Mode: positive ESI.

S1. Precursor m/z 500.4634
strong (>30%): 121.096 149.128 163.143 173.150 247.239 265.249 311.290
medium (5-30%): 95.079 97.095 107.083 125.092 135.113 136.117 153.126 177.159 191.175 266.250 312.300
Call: Tentative composition C30H62NO4+. This scan alone may not settle the call. Some main peaks are unassigned, so the spectrum may be mixed. It comes off at 753 s.

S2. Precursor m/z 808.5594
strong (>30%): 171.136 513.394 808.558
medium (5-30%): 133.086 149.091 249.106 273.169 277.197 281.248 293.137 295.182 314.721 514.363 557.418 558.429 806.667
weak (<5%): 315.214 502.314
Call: Small ions: 149.091 C5H13N2O3+, 133.086 C6H13O3+. Formula: undetermined. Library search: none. It comes off at 739 s.

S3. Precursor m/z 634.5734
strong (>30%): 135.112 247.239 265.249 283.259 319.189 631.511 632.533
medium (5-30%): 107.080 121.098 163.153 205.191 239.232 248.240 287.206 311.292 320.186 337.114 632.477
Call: Tentative composition C40H76NO4+. Some main peaks are unassigned, so the spectrum may be mixed. It comes off at 760 s.

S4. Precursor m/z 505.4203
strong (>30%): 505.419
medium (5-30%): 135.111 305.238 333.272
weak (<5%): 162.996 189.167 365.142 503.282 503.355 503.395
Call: Tentative composition C30H58NaO4+. This ion alone may not settle the call. It comes off at 750 s.

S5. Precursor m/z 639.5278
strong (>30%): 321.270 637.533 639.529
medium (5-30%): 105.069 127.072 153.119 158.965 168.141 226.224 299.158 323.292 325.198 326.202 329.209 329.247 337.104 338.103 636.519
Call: Small ions: 105.069 C8H9+. Formula: undetermined. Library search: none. It comes off at 758 s.

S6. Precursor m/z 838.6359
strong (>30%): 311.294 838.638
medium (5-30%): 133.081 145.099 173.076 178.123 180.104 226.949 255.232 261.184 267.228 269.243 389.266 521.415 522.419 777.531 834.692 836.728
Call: Tentative composition C46H89NNaO10+. This ion alone may not settle the call. It comes off at 757 s.

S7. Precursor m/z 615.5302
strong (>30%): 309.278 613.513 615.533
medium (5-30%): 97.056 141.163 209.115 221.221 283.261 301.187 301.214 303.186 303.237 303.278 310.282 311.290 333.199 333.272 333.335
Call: Tentative composition C38H72NaO4+. It comes off at 755 s.

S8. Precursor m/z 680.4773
strong (>30%): 337.101 365.134 495.264 [C30H40O4P+] 551.326 [C34H48O4P+] 552.329 607.388 [C38H56O4P+] 608.392 663.452 [C42H64O4P+]
medium (5-30%): 175.129 366.135 439.201 [C26H32O4P+] 496.267 497.269 563.376 609.390 613.476 621.414 664.456
Call: [M+NH4]+ of C42H63O4P, probably Tris(2,4-di-tert-butylphenyl)phosphate, CC(C)(C)c1ccc(OP(=O)(Oc2ccc(C(C)(C)C)cc2C(C)(C)C)Oc2ccc(C(C)(C)C)cc2C(C)(C)C)c(C(C)(C)C)c1. Class: Organic phosphoric acids and derivatives. This scan alone may not settle the call. Estimated probability 0.73. It comes off at 751 s.
Chance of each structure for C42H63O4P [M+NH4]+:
Tris(2,4-di-tert-butylphenyl)phosphate, CC(C)(C)c1ccc(OP(=O)(Oc2ccc(C(C)(C)C)cc2C(C)(C)C)Oc2ccc(C(C)(C)C)cc2C(C)(C)C)c(C(C)(C)C)c1: 73%
not listed: 27%

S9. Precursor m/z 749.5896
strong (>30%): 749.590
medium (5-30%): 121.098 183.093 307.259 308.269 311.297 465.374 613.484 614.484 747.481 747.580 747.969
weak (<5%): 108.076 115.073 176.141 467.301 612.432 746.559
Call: Formula: undetermined. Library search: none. It comes off at 744 s.

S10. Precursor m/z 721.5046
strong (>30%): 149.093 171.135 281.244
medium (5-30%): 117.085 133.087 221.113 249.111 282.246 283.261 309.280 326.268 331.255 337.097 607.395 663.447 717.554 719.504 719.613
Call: Tentative composition C44H70N2O4P+. This ion alone may not settle the call. It comes off at 750 s.

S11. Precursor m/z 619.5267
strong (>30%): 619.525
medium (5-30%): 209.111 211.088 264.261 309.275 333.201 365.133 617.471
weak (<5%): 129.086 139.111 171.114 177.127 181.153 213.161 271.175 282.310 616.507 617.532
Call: Tentative composition C39H71O5+. This scan alone may not settle the call. It comes off at 736 s.

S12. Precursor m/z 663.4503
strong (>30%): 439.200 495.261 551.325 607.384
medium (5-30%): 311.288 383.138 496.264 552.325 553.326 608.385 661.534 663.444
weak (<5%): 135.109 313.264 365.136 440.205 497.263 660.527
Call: Ion formula C42H64O4P+; adduct and structure open. This scan alone may not settle the call. It comes off at 751 s.

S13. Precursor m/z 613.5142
strong (>30%): 309.276 [C18H38NaO2+] 610.504 613.514 [precursor]
medium (5-30%): 109.101 [C8H13+] 133.085 247.241 [C18H31+] 265.254 275.265 283.262 [C18H35O2+] 299.158 303.174 310.282 311.287 331.216 333.274 [C20H38NaO2+] 609.493 611.470 611.518
Call: Ion C38H70NaO4+, likely [M+Na]+ of C38H70O4; structure open. Estimated probability 0.90. It comes off at 747 s.
Chance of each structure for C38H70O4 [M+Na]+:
Polyoxyethylene dioleate, CCCCCCCCC=CCCCCCCCC(=O)OCCOC(=O)CCCCCCCC=CCCCCCCCC: 49%
Coixenolide, CCCCCCC=CCCCCCCCCCC(=O)OC(C)C(C)OC(=O)CCCCCCCC=CCCCCCC: 14%
20-[(9Z,12Z)-octadeca-9,12-dienoyl]oxyicosanoic acid, CCCCCC=CCC=CCCCCCCCC(=O)OCCCCCCCCCCCCCCCCCCCC(=O)O: 6%
not listed: 31%

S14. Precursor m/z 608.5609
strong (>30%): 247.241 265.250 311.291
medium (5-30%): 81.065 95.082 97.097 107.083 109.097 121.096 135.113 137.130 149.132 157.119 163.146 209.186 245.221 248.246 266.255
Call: Ion C38H74NO4+, likely [M+NH4]+ of C38H70O4; structure open. It comes off at 730 s.

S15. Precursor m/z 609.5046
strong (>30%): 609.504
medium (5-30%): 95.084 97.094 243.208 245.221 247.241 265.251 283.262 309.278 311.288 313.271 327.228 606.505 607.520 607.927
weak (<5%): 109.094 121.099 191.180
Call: Tentative composition C37H69O6+. This scan alone may not settle the call. It comes off at 747 s.

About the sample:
Organism or sample type: Homo sapiens
MS platform: maXis
Study design: Swab samples from pediatric cystic fibrosis patients were profiled by LC-MS/MS for metabolomics.
Method: maXis LC-MS/MS
Clinical group: pediatric cystic fibrosis
Project: Pediatric CF samples
Tags: Cystic fibrosis, pediatric
